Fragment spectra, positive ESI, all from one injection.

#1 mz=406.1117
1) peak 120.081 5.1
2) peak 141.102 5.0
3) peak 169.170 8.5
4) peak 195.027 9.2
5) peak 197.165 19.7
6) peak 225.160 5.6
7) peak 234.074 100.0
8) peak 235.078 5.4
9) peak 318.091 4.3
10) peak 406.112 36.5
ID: Tentative composition C17H21NNaO9+. Another ion of the same compound would help confirm this. Confidence 0.53. Retention time: 2.8 min.
Annotated peaks: 120.081 C8H10N+; 195.027 C7H8NaO5+; 234.074 C10H13NNaO4+; 406.112 C17H21NNaO9+ (precursor)

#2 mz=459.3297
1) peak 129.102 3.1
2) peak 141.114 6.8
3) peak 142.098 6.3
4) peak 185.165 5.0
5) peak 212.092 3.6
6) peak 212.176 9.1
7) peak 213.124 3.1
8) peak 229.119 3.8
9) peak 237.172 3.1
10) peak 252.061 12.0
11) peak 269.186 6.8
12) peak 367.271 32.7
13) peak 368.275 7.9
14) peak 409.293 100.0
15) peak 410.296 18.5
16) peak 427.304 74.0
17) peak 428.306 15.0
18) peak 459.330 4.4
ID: Precursor loses CH4O to 427.304. Low-mass fragments fit 142.098 C6H12N3O+, 141.114 C6H13N4+. Retention time: 2.7 min.

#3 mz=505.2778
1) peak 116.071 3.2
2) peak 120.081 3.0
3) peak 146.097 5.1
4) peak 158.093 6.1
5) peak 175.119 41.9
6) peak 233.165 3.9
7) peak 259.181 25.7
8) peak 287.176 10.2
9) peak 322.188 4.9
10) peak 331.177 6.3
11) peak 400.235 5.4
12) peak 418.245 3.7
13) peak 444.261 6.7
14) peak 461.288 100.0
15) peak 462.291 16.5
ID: Likely formula C24H36N6O6 ([M+H]+, ion C24H37N6O6+). Confidence 0.88. Retention time: 2.7 min.
Annotated peaks: 146.097 C10H12N+; 158.093 C6H12N3O2+; 175.119 C6H15N4O2+; 259.181 C16H23N2O+; 287.176 C17H23N2O2+; 322.188 C15H24N5O3+; 331.177 C17H23N4O3+; 400.235 C21H30N5O3+; 444.261 C23H34N5O4+ loss of CH3NO2; 461.288 C23H37N6O4+ loss of CO2

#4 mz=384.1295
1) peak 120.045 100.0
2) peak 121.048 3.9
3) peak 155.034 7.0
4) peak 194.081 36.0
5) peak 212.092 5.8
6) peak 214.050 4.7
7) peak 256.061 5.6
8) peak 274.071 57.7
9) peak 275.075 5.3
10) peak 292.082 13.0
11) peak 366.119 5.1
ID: Tentative composition C17H22NO9+. Confidence 0.51. Retention time: 2.7 min.
Annotated peaks: 120.045 C7H6NO+; 155.034 C7H7O4+; 194.081 C10H12NO3+; 212.092 C10H14NO4+; 256.061 C14H10NO4+; 274.071 C14H12NO5+; 292.082 C14H14NO6+ loss of C3H8O3; 366.119 C17H20NO8+ loss of H2O

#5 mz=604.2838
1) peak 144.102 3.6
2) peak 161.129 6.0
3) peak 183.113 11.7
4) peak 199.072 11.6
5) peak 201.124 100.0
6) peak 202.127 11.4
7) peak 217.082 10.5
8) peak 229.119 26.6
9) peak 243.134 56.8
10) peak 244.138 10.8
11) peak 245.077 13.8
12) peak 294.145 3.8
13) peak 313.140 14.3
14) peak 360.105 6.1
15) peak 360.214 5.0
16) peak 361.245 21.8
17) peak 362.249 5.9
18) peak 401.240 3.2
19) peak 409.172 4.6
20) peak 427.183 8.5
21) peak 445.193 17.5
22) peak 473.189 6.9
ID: Likely formula C25H41N5O12 ([M+H]+, ion C25H42N5O12+). A better scan would help confirm this. Confidence 0.87. Retention time: 2.9 min.
Annotated peaks: 161.129 C7H17N2O2+; 183.113 C9H15N2O2+; 199.072 C8H11N2O4+; 201.124 C9H17N2O3+; 217.082 C8H13N2O5+; 229.119 C10H17N2O4+; 243.134 C11H19N2O4+; 245.077 C9H13N2O6+; 313.140 C14H21N2O6+; 360.105 C13H18N3O9+; 360.214 C16H30N3O6+; 361.245 C16H33N4O5+; 445.193 C18H29N4O9+; 473.189 C19H29N4O10+

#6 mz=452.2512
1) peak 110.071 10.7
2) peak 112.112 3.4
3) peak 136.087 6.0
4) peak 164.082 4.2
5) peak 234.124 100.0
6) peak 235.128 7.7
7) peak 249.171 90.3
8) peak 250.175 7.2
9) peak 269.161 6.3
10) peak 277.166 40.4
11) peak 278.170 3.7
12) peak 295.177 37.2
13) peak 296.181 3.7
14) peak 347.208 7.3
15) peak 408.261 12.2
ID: Tentative composition C21H34N5O6+. Confidence 0.60. Retention time: 2.8 min.
Annotated peaks: 110.071 C5H8N3+; 136.087 C7H10N3+; 164.082 C8H10N3O+; 234.124 C12H16N3O2+; 249.171 C13H21N4O+; 269.161 C12H21N4O3+; 277.166 C14H21N4O2+; 295.177 C14H23N4O3+; 347.208 C18H27N4O3+; 408.261 C20H34N5O4+ loss of CO2

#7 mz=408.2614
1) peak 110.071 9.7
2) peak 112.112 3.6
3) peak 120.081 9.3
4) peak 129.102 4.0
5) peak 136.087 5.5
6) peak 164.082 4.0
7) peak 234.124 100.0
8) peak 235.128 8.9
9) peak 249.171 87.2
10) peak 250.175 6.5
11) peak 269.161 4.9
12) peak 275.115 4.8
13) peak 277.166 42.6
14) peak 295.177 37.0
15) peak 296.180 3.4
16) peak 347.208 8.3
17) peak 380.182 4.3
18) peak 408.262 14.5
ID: Likely formula C20H33N5O4 ([M+H]+, ion C20H34N5O4+). Confidence 0.85. Retention time: 2.8 min.
Annotated peaks: 110.071 C5H8N3+; 120.081 C8H10N+; 129.102 C6H13N2O+; 136.087 C7H10N3+; 164.082 C8H10N3O+; 234.124 C12H16N3O2+; 249.171 C13H21N4O+; 269.161 C12H21N4O3+; 277.166 C14H21N4O2+; 295.177 C14H23N4O3+; 347.208 C18H27N4O3+ loss of C2H7NO; 408.262 C20H34N5O4+ (precursor)

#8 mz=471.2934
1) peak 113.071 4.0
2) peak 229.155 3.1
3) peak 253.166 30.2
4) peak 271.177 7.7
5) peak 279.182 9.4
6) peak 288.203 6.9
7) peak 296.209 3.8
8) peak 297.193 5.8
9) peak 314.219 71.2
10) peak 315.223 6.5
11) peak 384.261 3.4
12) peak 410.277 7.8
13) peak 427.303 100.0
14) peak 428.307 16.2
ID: Precursor loses CO2 to 427.303. Retention time: 2.8 min.

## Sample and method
Sample origin: Actinobacteria bacterium OV450
Instrument: Q Exactive
Strain: Actinobacteria bacterium OV450
Method: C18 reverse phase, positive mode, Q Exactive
Material: culture supernatant
Extract: methanol-water (1:1)
Medium: R2A
Dataset: Populus trees 153 microbial isolates
Tags: Populus tree, Plant-microbiome
Accession: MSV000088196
